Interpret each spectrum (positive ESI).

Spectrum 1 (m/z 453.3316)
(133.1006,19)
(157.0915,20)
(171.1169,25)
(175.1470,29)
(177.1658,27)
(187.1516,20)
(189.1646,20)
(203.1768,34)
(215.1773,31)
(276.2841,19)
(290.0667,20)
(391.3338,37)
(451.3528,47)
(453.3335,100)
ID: Tentative composition C30H45O3+. This scan alone may not settle the call. Much of the strong signal is not assigned to this ion. Observed at 8.0 min.

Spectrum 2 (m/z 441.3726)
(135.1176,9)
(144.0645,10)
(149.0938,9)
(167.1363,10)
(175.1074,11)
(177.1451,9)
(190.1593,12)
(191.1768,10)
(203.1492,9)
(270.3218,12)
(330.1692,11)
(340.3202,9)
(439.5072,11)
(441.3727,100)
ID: Tentative composition C30H49O2+. This scan alone may not settle the call. Observed at 8.1 min.

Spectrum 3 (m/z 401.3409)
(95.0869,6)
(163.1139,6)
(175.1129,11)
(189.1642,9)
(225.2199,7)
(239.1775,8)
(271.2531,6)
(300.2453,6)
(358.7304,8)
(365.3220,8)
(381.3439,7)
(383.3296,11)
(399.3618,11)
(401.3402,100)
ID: Mass differences fit H2O to 383.3296, 2 H2O to 365.3220. Tentative composition C27H45O2+. Observed at 8.1 min.

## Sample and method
Species named by the depositors: Homo sapiens
Mass spectrometer: maXis
Material: shirt swab
Time: Week 11
Method: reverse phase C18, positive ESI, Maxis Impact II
Dataset: Lululemon clothes study
